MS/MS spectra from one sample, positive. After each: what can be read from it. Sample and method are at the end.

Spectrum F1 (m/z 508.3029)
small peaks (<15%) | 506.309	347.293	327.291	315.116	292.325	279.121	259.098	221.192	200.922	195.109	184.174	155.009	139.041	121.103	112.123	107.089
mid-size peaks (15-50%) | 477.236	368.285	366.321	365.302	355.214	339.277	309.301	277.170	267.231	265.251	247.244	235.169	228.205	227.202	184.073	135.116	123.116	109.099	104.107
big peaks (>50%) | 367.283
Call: Neutral losses: C2H8NO4P to 367.283. Ion formula probably C24H47NO8P+. Likely class: Glycerophospholipids. Estimated probability 0.56. Eluted at 392 s.

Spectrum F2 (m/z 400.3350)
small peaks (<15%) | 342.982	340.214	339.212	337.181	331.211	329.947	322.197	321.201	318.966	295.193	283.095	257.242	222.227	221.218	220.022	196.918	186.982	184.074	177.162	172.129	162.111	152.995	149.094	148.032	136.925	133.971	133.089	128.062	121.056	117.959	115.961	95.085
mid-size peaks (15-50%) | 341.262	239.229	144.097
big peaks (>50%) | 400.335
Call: Neutral losses: C3H9N to 341.262. By mass alone: 95.085 C7H11+. No formula scored well. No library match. Eluted at 400 s.

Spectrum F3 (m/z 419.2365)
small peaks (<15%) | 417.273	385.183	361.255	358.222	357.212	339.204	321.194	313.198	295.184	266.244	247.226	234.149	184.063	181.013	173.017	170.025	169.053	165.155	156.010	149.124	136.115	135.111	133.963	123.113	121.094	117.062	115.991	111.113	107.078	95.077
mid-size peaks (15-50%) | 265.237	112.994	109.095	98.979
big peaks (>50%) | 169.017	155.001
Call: Formula candidates: C23H35N2O3S+ (score 0.12, explains 79%). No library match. Eluted at 432 s.

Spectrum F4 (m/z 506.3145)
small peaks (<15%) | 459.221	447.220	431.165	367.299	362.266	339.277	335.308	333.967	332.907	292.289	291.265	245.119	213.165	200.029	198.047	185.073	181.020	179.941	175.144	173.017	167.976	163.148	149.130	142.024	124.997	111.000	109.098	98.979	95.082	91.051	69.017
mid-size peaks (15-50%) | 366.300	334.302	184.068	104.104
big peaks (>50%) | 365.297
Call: Neutral losses: C2H8NO4P to 365.297. By mass alone: 163.148 C12H19+. No formula scored well. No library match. Eluted at 385 s.

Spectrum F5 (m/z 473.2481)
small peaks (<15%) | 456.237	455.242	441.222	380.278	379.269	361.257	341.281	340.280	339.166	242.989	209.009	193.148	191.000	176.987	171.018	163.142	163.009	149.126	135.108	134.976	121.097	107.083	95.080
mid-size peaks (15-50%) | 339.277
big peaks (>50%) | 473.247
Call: Neutral losses: CH4O to 441.222. By mass alone: 149.126 C6H17N2O2+. No formula scored well. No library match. Eluted at 413 s.

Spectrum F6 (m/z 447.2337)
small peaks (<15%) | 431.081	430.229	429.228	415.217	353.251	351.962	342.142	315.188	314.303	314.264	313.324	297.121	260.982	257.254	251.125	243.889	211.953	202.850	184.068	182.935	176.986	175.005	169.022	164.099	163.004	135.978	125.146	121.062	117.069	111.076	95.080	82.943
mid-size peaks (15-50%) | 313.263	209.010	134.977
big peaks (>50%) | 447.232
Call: Neutral losses: C5H8O4 to 315.188. No formula scored well. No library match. Eluted at 399 s.

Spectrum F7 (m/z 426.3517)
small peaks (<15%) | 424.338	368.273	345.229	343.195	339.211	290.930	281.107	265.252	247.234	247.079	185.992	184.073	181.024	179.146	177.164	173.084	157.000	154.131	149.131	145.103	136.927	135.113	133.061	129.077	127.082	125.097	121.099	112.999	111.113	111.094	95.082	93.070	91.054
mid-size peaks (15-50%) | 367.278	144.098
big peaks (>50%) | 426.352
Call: Neutral losses: C3H9N to 367.278. Composition C25H48NO4+; not identified further. This scan alone may not settle the call. Eluted at 417 s.

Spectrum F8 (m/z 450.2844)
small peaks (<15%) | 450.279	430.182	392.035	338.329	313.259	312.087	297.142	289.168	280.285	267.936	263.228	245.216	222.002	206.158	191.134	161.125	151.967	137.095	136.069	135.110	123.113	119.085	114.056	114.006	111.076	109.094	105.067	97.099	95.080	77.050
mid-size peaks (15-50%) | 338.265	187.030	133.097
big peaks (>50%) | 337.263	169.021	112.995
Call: By mass alone: 135.110 C5H15N2O2+, 114.056 C5H8NO2+, 97.099 C7H13+. No formula scored well. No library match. Eluted at 378 s.

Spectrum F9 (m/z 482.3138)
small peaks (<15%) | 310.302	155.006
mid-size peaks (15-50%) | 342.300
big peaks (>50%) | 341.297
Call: Neutral losses: C2H8NO4P to 341.297. Ion formula probably C23H47NO7P+. What was isolated is the M+2 isotope of that ion. Estimated probability 0.58. Eluted at 402 s.

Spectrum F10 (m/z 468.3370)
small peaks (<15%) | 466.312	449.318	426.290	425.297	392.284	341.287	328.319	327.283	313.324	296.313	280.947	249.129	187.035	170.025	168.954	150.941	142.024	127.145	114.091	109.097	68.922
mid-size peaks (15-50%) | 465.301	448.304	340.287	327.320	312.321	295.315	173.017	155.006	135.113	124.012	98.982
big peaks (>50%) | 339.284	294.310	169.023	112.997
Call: Neutral losses: C2H8NO4P to 327.320. No formula scored well. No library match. Eluted at 415 s.

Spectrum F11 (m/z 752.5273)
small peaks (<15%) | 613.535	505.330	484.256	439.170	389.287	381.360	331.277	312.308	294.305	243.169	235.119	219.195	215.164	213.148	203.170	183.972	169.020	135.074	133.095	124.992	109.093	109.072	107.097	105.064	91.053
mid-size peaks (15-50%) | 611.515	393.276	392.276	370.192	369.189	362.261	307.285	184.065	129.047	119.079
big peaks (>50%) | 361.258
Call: By mass alone: 133.095 C5H13N2O2+, 105.064 C3H9N2O2+. No formula scored well. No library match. Eluted at 441 s.

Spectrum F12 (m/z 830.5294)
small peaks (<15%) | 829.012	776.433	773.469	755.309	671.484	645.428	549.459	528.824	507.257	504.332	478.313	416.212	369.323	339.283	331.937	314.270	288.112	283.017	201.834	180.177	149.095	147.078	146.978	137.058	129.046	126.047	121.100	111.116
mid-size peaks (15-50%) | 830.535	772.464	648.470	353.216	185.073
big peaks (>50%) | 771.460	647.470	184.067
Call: Ion formula probably C45H78NNaO9P+. Eluted at 450 s.

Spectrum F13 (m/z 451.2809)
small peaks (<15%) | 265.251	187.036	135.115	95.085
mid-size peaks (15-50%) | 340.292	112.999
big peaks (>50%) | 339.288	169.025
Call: C22H44O7P+; most likely C22H43O7P as [M+H]+. No structure assigned. Likely class: Glycerophospholipids. Estimated probability 0.94. Eluted at 417 s.
Candidates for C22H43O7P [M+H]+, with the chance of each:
  CCCCCCCCC=CCCCCCCCC(=O)OCC(O)COP(=O)(O)OC: 0.30
  CCCCCCCCC=CCCCCCCCC(=O)OC(CO)COP(=O)(O)OC: 0.08
  something else: 0.62

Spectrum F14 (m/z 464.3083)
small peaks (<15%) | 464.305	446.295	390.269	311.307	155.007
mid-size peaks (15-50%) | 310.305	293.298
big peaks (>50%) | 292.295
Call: A weak lead: LPE O-18:2, C23H46NO6P, [M+H]+. This scan alone may not settle the call. Estimated probability 0.53. Eluted at 384 s.

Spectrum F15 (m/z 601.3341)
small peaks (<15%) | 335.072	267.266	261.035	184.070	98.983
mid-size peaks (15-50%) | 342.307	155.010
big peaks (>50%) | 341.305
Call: Probably LPI 18:0, C27H53O12P, as [M+H]+. Estimated probability 0.76. Eluted at 387 s.

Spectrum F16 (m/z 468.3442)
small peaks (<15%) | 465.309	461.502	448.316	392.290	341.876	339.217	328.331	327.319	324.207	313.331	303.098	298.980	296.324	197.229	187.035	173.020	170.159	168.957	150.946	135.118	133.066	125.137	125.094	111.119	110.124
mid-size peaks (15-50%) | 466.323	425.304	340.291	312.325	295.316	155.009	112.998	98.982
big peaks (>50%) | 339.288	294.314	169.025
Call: Probably LPE O-18:0, C23H50NO6P, as [M+H]+. This scan alone may not settle the call. Estimated probability 0.78. Eluted at 416 s.

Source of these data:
Species: Homo sapiens
Acquired on: maXis
Material: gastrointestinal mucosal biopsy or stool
Method: organic extract, maXis
Study: Human dataset
MassIVE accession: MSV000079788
